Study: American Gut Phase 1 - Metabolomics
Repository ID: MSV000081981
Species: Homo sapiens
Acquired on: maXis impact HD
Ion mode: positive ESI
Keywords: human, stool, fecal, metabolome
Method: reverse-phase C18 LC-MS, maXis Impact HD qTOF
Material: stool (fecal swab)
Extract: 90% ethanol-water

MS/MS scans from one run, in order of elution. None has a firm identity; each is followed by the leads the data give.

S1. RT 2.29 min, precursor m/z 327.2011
over 60%: m/z 89.0595 [C4H9O2+ (*CCOCCO)], 133.0854 [C6H13O3+ (*CCOCCOCCO)], 327.2011 [precursor]
25 to 60%: m/z 177.1128
5 to 25%: m/z 90.0618, 221.1353, 239.1457, 283.1761
up to 5%: m/z 87.0443, 116.0683, 134.0905, 178.1123, 216.1076, 325.1316
Annotation: Best structure, with high confidence: heptaethylene glycol, OCCOCCOCCOCCOCCOCCOCCO (C14H30O8, [M+H]+). A better scan would help confirm this. Confidence 0.93.
Candidates for C14H30O8 [M+H]+, with the chance of each: 93% heptaethylene glycol, OCCOCCOCCOCCOCCOCCOCCO; 7% none of these

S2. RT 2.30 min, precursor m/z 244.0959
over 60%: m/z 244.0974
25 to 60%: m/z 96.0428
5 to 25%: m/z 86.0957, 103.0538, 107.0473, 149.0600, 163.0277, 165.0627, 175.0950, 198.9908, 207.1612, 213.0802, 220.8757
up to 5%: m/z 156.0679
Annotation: Best ion formula, uncertain: C14H14NO3+. A better scan would help confirm this.

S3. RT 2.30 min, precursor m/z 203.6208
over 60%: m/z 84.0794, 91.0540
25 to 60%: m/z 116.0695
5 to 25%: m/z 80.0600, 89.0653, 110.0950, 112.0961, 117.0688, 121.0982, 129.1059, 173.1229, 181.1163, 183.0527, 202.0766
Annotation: Not annotated.

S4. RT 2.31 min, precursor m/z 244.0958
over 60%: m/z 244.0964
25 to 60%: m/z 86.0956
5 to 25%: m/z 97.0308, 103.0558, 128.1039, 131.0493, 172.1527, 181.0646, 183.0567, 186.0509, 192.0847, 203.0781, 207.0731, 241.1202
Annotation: Best ion formula, uncertain: C14H14NO3+. A better scan would help confirm this.

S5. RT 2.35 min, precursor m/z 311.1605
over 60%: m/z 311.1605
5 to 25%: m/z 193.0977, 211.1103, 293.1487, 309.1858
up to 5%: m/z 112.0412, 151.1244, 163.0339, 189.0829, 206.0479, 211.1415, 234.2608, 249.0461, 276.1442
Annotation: Neutral losses: H2O to 293.1487.

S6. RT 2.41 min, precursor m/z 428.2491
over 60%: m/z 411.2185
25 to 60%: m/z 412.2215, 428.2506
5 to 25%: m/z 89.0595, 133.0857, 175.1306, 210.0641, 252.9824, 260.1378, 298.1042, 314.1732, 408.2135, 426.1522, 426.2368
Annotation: Best ion formula, uncertain: C19H34N5O6+. A better scan would help confirm this.

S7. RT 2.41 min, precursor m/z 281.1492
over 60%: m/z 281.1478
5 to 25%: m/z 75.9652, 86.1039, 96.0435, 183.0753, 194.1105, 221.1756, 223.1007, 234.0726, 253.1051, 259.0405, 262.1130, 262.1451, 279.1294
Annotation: Best ion formula, uncertain: C14H21N2O4+. The call may need more than this one scan.

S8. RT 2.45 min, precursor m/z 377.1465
over 60%: m/z 377.1433 [precursor]
25 to 60%: m/z 243.0868
5 to 25%: m/z 172.0846, 198.0653 [C11H8N3O+ loss of C6H13NO5], 205.0901, 216.0740 [C8H12N2O5+•], 341.1519
up to 5%: m/z 144.0822, 159.0866 [C5H11N4O2+], 184.0853, 203.1109, 210.1060, 358.1697, 374.7146
Annotation: Tentatively Riboflavin, Cc1cc2nc3c(=O)[nH]c(=O)nc-3n(CC(O)C(O)C(O)CO)c2cc1C (C17H20N4O6, [M+H]+). Class: Pteridines and derivatives. Confidence 0.58.
Candidates for C17H20N4O6 [M+H]+, with the chance of each: 58% Riboflavin, Cc1cc2nc3c(=O)[nH]c(=O)nc-3n(CC(O)C(O)C(O)CO)c2cc1C; 5% Cc1ccc2c(nc3c(=O)[nH]c(=O)nc-3n2CC(O)C(O)C(O)CO)c1C; 37% none of these

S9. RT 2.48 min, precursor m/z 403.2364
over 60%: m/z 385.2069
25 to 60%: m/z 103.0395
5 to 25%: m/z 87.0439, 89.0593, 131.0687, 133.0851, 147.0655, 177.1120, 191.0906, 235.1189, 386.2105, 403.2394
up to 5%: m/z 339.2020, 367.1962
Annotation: Reads as magnesium adduct ion (MgC14H36N4O6Na+). Confidence 0.73.

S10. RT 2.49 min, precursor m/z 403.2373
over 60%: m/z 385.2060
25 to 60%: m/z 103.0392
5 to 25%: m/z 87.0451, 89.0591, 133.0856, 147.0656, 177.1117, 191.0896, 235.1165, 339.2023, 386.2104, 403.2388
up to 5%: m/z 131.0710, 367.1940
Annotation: Reads as magnesium adduct ion (MgC14H36N4O6Na+). Confidence 0.73.

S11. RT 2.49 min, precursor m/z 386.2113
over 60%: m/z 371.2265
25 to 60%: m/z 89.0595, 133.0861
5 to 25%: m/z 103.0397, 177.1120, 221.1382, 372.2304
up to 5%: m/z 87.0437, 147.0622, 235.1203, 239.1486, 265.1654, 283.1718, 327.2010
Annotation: Reads as magnesium adduct ion (MgC13H34N2O9+). A better scan would help confirm this. Confidence 0.68.

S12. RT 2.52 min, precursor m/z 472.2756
over 60%: m/z 455.2475 [C20H39O11+ loss of NH3]
25 to 60%: m/z 89.0611, 472.2771 [precursor]
5 to 25%: m/z 87.0438 [C4H7O2+], 131.0702 [C6H11O3+], 133.0859 [C6H13O3+], 199.0952 [C10H15O4+], 261.1340, 389.1076, 398.1397, 453.2240, 456.2472, 470.1842, 470.2142
Annotation: Best ion formula, uncertain: C20H42NO11+. A better scan would help confirm this. Confidence 0.82.

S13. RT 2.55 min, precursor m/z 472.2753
over 60%: m/z 455.2493 [C20H39O11+ loss of NH3]
5 to 25%: m/z 89.0594 [C4H9O2+], 133.0870, 155.0713, 456.2498, 457.2534, 470.1958, 472.2747 [precursor]
up to 5%: m/z 111.0439 [C6H7O2+], 116.0708, 169.0622, 239.1521, 305.1631, 470.2549
Annotation: Best ion formula, uncertain: C20H42NO11+. Another ion of the same compound would help confirm this. Confidence 0.52.

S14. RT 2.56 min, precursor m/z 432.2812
over 60%: m/z 415.2532 [C18H39O10+ loss of NH3]
25 to 60%: m/z 89.0598 [C4H9O2+ (*CCOCCO)], 133.0857 [C6H13O3+ (*CCOCCOCCO)], 432.2802 [precursor]
5 to 25%: m/z 177.1109, 221.1384 [C10H21O5+ (*CCOCCOCCOCCOCCO)], 416.2557
up to 5%: m/z 309.1923, 327.2001, 371.2273, 417.2595
Annotation: [M+NH4]+ of C18H38O10, probably Nonaethylene glycol, OCCOCCOCCOCCOCCOCCOCCOCCOCCO. Confidence 0.87.
Candidates for C18H38O10 [M+NH4]+, with the chance of each: 87% Nonaethylene glycol, OCCOCCOCCOCCOCCOCCOCCOCCOCCO; 13% none of these

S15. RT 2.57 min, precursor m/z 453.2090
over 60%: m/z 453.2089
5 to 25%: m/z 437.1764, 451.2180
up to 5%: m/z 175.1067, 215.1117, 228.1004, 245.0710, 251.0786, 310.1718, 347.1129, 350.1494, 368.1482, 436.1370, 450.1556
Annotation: Ion formula C18H38KO10+; adduct and structure open. Another ion of the same compound would help confirm this.

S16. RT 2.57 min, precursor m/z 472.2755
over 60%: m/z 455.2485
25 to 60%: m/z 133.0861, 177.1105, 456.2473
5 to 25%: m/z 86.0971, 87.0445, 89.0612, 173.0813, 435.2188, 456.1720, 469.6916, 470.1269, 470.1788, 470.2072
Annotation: Neutral losses: NH3 to 455.2485. Small ions: 133.0861 C6H13O3+, 87.0445 C4H7O2+.

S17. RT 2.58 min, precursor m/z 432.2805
over 60%: m/z 415.2540 [C18H39O10+ loss of NH3]
25 to 60%: m/z 89.0600 [C4H9O2+ (*CCOCCO)], 133.0856 [C6H13O3+ (*CCOCCOCCO)], 432.2800 [precursor]
5 to 25%: m/z 177.1116, 221.1382 [C10H21O5+ (*CCOCCOCCOCCOCCO)], 416.2570
up to 5%: m/z 265.1633, 327.2018, 371.2275, 417.2598
Annotation: [M+NH4]+ of C18H38O10, probably Nonaethylene glycol, OCCOCCOCCOCCOCCOCCOCCOCCOCCO. Confidence 0.87.
Candidates for C18H38O10 [M+NH4]+, with the chance of each: 87% Nonaethylene glycol, OCCOCCOCCOCCOCCOCCOCCOCCOCCO; 13% none of these

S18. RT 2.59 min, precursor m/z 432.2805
over 60%: m/z 415.2538 [C18H39O10+ loss of NH3]
25 to 60%: m/z 133.0856 [C6H13O3+ (*CCOCCOCCO)], 432.2805 [precursor]
5 to 25%: m/z 89.0599 [C4H9O2+ (*CCOCCO)], 177.1119, 221.1375 [C10H21O5+ (*CCOCCOCCOCCOCCO)], 416.2574
up to 5%: m/z 327.1999, 371.2266, 417.2590
Annotation: [M+NH4]+ of C18H38O10, probably Nonaethylene glycol, OCCOCCOCCOCCOCCOCCOCCOCCOCCO. Confidence 0.87.
Candidates for C18H38O10 [M+NH4]+, with the chance of each: 87% Nonaethylene glycol, OCCOCCOCCOCCOCCOCCOCCOCCOCCO; 13% none of these

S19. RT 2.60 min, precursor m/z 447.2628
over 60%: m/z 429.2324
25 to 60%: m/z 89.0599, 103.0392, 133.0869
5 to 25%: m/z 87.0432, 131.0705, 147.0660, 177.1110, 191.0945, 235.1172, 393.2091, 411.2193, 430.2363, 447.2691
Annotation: Small ions: 147.0660 C7H7N4+, 131.0705 C6H11O3+, 103.0392 C4H7O3+, 89.0599 C4H9O2+, 87.0432 C4H7O2+.

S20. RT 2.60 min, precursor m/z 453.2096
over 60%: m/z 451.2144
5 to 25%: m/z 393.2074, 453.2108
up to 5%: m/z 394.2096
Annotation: Ion formula C18H38KO10+; adduct and structure open. Another ion of the same compound would help confirm this. Some main peaks are unassigned, so the spectrum may be mixed.

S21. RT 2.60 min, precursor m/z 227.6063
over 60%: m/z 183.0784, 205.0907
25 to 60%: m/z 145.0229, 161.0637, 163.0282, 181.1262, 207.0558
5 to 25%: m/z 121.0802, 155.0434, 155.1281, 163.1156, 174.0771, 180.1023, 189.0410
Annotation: Not annotated.

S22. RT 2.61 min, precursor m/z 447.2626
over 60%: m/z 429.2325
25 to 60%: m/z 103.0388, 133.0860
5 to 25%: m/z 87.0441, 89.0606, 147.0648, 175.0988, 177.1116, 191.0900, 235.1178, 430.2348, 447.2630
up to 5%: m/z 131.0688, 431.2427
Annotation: Small ions: 133.0860 C6H13O3+, 103.0388 C4H7O3+, 87.0441 C4H7O2+.

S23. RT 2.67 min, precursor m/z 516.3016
over 60%: m/z 499.2752 [C22H43O12+ loss of NH3]
25 to 60%: m/z 516.3015 [precursor]
5 to 25%: m/z 89.0585, 133.0856 [C6H13O3+], 500.2795
up to 5%: m/z 87.0457, 99.0456, 111.0414, 134.0890, 155.0698 [C8H11O3+], 177.1131, 287.1490, 305.1580, 501.2785
Annotation: C22H46NO12+; most likely C22H42O12 as [M+NH4]+. No structure assigned. Confidence 0.81.
Candidates for C22H42O12 [M+NH4]+, with the chance of each: 46% OCCOCCOCCOCCOC1COC2C(OCCOCCOCCOCCO)COC12; 7% O=C(CCCCC(=O)OCCOCCOCCOCCO)OCCOCCOCCOCCO; 47% none of these

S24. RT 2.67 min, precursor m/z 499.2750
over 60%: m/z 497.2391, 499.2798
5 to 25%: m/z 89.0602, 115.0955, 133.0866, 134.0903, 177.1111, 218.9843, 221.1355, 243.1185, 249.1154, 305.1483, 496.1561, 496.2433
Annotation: No confident match or formula.

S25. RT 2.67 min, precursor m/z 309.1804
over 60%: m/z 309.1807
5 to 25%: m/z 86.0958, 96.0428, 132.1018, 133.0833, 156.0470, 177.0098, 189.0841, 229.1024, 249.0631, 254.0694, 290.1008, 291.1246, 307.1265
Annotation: Best ion formula, uncertain: C16H25N2O4+. A better scan would help confirm this.

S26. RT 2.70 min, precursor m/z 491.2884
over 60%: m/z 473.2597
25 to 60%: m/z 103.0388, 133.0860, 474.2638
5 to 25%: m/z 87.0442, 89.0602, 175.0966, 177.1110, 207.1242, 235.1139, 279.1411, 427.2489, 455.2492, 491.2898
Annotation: Small ions: 133.0860 C6H13O3+, 103.0388 C4H7O3+, 89.0602 C4H9O2+, 87.0442 C4H7O2+.

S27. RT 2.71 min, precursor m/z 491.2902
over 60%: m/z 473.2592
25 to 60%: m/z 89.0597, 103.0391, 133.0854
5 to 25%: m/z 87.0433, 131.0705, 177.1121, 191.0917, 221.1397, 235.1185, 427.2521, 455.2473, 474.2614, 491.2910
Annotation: Best ion formula, uncertain: C28H44O5P+. The call may need more than this one scan.

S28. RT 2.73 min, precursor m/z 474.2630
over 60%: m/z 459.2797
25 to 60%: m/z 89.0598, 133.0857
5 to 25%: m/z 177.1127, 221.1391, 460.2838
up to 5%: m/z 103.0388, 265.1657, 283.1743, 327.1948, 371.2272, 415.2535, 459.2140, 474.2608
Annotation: Small ions: 133.0857 C6H13O3+, 89.0598 C4H9O2+.

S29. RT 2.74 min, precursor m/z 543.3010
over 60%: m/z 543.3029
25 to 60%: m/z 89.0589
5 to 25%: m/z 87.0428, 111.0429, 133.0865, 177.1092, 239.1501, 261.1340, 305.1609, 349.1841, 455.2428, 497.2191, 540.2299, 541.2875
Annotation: Best ion formula, uncertain: C24H47O13+. A better scan would help confirm this.
